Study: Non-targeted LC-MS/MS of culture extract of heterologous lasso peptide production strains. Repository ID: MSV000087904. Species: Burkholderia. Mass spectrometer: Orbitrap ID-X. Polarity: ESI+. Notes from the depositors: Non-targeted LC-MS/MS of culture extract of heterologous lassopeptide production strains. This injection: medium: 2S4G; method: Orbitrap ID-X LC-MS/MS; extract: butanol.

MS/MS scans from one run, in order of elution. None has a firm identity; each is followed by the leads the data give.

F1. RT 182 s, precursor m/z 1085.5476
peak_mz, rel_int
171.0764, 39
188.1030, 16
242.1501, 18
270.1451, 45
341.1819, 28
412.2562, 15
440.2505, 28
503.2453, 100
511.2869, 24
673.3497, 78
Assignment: Low-mass fragments fit 171.0764 C7H11N2O3+.

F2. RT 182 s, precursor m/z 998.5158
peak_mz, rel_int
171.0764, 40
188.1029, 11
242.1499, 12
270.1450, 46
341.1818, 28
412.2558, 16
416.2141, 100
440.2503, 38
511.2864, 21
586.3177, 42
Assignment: Tentative composition C46H69N12O13+. The selected precursor is its M+1 isotope peak.

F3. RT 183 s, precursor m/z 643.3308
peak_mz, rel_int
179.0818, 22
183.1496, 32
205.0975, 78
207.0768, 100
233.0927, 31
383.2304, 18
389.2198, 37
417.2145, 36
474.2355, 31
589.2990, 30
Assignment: Precursor loses 3 H2O to 589.2990.

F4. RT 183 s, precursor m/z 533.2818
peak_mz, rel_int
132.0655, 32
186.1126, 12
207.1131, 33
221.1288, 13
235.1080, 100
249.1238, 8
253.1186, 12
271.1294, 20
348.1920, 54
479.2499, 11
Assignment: Precursor loses 3 H2O to 479.2499. Low-mass fragments fit 132.0655 C5H10NO3+.

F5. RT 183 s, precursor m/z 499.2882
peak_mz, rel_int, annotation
70.0651, 54, C4H8N+
72.0807, 10, C4H10N+
101.0709, 7, C4H9N2O+
127.0866, 23, C6H11N2O+
155.0815, 13, C7H11N2O2+
215.1392, 11, C10H19N2O3+
216.1423, 10, 
217.1445, 7, 
229.1550, 100, C11H21N2O3+
286.1766, 16, C13H24N3O4+
Assignment: C22H39N6O7+; most likely C22H38N6O7 as [M+H]+. No structure assigned.

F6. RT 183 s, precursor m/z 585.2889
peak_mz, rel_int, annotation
86.0601, 11, C4H8NO+
127.0867, 8, C6H11N2O+
143.0817, 6, C6H11N2O2+
155.0816, 5, C7H11N2O2+
171.0767, 20, C7H11N2O3+
229.1551, 100, C11H21N2O3+
270.1454, 4, C12H20N3O4+
286.1770, 15, C13H24N3O4+
353.2187, 4, C17H29N4O4+
399.2244, 96, C18H31N4O6+
Assignment: C25H41N6O10+; most likely C25H40N6O10 as [M+H]+. No structure assigned.

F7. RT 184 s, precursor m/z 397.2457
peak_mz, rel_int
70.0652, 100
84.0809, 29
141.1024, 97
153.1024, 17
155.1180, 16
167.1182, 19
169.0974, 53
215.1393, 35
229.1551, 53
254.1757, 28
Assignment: Low-mass fragments fit 169.0974 C8H13N2O2+, 167.1182 C9H15N2O+, 155.1180 C8H15N2O+, 153.1024 C8H13N2O+, 141.1024 C7H13N2O+, 84.0809 C5H10N+, 70.0652 C4H8N+. Tentative formulas, best first: C19H33N4O5+ 0.14.

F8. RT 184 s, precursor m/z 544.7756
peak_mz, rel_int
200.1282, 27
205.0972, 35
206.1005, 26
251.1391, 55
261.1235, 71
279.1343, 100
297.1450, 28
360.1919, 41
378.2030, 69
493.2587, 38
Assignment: No annotation.

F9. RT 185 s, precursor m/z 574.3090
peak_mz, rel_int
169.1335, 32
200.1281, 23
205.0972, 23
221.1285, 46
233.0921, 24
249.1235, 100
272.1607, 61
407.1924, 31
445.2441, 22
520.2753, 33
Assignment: Tentative formulas, best first: C25H44N5O10+ 0.67. If right, neutral C25H43N5O10, [M+H]+. If C25H44N5O10+: peaks explained: 520.2753 C25H38N5O7+, 407.1924 C18H31O10+, 272.1607 C12H22N3O4+, 249.1235 C13H17N2O3+, 233.0921 C12H13N2O3+, 221.1285 C12H17N2O2+, 205.0972 C11H13N2O2+, 200.1281 C10H18NO3+, 169.1335 C9H17N2O+.

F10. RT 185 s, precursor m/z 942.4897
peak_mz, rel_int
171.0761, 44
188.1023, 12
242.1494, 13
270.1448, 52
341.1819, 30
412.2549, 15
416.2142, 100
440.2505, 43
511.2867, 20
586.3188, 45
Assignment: Low-mass fragments fit 171.0761 C7H11N2O3+.

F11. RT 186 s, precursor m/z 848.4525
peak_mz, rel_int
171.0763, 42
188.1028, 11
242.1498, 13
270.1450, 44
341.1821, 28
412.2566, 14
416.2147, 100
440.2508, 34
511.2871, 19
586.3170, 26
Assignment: Low-mass fragments fit 171.0763 C7H11N2O3+.

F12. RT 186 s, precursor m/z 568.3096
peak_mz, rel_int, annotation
127.0866, 64, C6H11N2O+
155.0816, 58, C7H11N2O2+
173.0924, 50, C7H13N2O3+
183.1495, 100, C10H19N2O+
240.1714, 32, C12H22N3O2+
268.1666, 33, C13H22N3O3+
368.2309, 59, 
383.2310, 31, 
396.2261, 61, C20H32N2O6+•
453.2477, 53, 
Assignment: [M+H]+ of C25H41N7O8; a weak lead is CC(C)CC(N)C(=O)NCC(=O)NCC(=O)N1CCCC1C(=O)NCC(=O)NC(C)C(=O)N1CCCC1C(=O)O or something close to it. Likely class: Polypeptides.

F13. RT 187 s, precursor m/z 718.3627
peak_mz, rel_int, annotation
171.0804, 58, C12H11O+
221.1341, 45, 
242.1560, 30, 
249.1298, 28, C7H17N6O4+
270.1520, 60, 
341.1910, 36, 
416.2255, 100, 
419.2043, 20, 
518.2746, 23, 
664.3475, 11, 
Assignment: C30H52N7O13+; most likely C30H51N7O13 as [M+H]+. No structure assigned. A better scan would help confirm this.

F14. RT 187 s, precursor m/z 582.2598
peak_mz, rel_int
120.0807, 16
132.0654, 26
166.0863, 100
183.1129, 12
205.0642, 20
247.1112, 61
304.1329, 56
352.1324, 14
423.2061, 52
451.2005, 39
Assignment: Low-mass fragments fit 132.0654 C5H10NO3+, 120.0807 C8H10N+. Tentative formulas, best first: C34H36N3O6+ 0.18.

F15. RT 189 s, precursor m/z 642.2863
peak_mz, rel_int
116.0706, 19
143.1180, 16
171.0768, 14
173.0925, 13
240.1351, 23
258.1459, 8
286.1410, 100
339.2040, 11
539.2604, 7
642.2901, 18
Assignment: Low-mass fragments fit 173.0925 C7H13N2O3+, 171.0768 C7H11N2O3+, 143.1180 C7H15N2O+, 116.0706 C5H10NO2+.

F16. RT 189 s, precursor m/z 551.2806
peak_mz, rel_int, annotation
86.0959, 3, C5H12N+
147.0758, 5, C5H11N2O3+
274.1186, 4, C14H16N3O3+
310.1371, 4, 
335.1689, 4, 
363.1637, 3, 
381.1747, 66, C15H26N4NaO6+
434.2374, 28, C19H33N5NaO5+
480.2422, 61, C20H35N5NaO7+ (C3H5NO lost)
551.2798, 100, precursor
Assignment: C23H40N6NaO8+; most likely C23H40N6O8 as [M+Na]+. No structure assigned.

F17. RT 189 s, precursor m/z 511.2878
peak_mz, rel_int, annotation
70.0651, 83, C4H8N+
127.0867, 69, C6H11N2O+
155.0816, 37, C7H11N2O2+
187.1081, 8, C8H15N2O3+
208.1086, 11, C10H14N3O2+
226.1193, 12, C10H16N3O3+
229.1553, 100, C11H21N2O3+
283.1411, 14, C12H19N4O4+
286.1771, 29, C13H24N3O4+
511.2878, 18, precursor
Assignment: C23H39N6O7+; most likely C23H38N6O7 as [M+H]+. No structure assigned.

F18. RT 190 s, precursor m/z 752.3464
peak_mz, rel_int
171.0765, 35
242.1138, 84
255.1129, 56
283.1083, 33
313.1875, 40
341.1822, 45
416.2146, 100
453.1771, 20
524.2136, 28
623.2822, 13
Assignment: Low-mass fragments fit 171.0765 C7H11N2O3+.

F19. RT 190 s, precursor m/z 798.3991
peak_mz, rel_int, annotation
127.0865, 47, C6H11N2O+
155.0814, 31, C7H11N2O2+
183.1492, 55, C10H19N2O+
383.1933, 44, 
394.2093, 29, 
440.2145, 41, 
539.2817, 40, 
649.3297, 31, 
667.3398, 80, C29H47N8O10+
798.3973, 100, precursor
Assignment: Tentative composition C34H56N9O13+.

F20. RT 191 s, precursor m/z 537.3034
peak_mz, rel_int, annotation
127.0865, 36, C6H11N2O+
155.0815, 100, C7H11N2O2+
173.0923, 60, C7H13N2O3+
183.1495, 100, C10H19N2O+
252.1352, 25, C12H18N3O3+
337.2253, 75, 
365.2206, 40, C20H31NO5+•
383.2315, 27, 
422.2427, 27, 
537.3062, 31, precursor
Assignment: [M+H]+ of C25H40N6O7; a weak lead is CCC(C)C(NC(=O)C1CCCN1C(=O)CNC(=O)C1CCCN1)C(=O)NCC(=O)N1CCCC1C(=O)O or something close to it.
Candidates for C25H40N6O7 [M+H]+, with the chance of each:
  CCC(C)C(NC(=O)C1CCCN1C(=O)CNC(=O)C1CCCN1)C(=O)NCC(=O)N1CCCC1C(=O)O, p=29%
  CC(C)CC(NC(=O)C1CCCN1C(=O)CNC(=O)C1CCCN1)C(=O)NCC(=O)N1CCCC1C(=O)O (in silico), p=7%
  other, p=64%

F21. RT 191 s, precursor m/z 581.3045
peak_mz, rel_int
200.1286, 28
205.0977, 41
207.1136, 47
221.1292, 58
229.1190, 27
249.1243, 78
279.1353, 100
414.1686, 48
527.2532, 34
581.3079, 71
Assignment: No annotation.

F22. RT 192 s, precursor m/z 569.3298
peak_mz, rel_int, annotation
86.0962, 3, 
116.0704, 20, C5H10NO2+
127.0864, 3, 
155.0813, 16, C7H11N2O2+
173.0920, 28, C7H13N2O3+
270.1449, 100, C12H20N3O4+
282.1816, 3, 
369.2133, 2, 
569.3288, 4, precursor
Assignment: Tentative composition C26H45N6O8+. Likely class: Polypeptides.

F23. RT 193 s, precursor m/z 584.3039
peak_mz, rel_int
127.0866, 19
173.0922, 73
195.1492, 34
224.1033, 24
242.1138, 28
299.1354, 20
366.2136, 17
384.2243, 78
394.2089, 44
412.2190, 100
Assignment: Low-mass fragments fit 173.0922 C7H13N2O3+, 127.0866 C6H11N2O+. Tentative formulas, best first: C25H42N7O9+ 0.19.

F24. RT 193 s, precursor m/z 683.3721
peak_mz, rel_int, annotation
86.0964, 15, C5H12N+
127.0866, 22, C6H11N2O+
155.0815, 21, C7H11N2O2+
171.0764, 19, C7H11N2O3+
173.0921, 37, C7H13N2O3+
240.1343, 17, C11H18N3O3+
244.1292, 52, C10H18N3O4+
327.1660, 71, 
339.1651, 15, C14H27O9+
414.1980, 100, C17H28N5O7+
Assignment: Tentative composition C30H51N8O10+. This ion alone may not settle the call.

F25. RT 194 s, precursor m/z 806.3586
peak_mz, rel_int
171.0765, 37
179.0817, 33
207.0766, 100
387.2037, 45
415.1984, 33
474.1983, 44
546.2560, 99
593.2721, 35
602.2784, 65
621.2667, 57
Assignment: Low-mass fragments fit 171.0765 C7H11N2O3+.

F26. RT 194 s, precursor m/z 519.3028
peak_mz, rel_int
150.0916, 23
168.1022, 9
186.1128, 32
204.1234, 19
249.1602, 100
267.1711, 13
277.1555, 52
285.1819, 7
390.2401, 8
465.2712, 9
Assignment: Low-mass fragments fit 168.1022 C9H14NO2+, 150.0916 C9H12NO+.

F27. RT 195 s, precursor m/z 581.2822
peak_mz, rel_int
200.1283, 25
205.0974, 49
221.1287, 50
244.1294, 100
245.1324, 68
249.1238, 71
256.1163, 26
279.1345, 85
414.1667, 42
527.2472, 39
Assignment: Tentative formulas, best first: C27H41N4O10+ 0.13.

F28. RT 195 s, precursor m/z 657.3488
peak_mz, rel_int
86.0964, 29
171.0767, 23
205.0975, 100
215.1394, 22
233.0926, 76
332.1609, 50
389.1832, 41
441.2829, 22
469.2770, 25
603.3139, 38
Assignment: Low-mass fragments fit 171.0767 C7H11N2O3+, 86.0964 C5H12N+.

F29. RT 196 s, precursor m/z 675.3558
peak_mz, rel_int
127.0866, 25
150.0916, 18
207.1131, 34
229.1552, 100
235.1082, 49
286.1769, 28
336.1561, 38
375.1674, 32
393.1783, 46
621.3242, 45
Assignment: Precursor loses 3 H2O to 621.3242. Low-mass fragments fit 150.0916 C9H12NO+, 127.0866 C6H11N2O+.

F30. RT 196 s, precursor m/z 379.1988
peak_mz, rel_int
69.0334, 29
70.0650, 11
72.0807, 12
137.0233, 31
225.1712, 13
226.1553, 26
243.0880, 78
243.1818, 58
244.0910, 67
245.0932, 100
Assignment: Low-mass fragments fit 72.0807 C4H10N+, 70.0650 C4H8N+, 69.0334 C4H5O+.
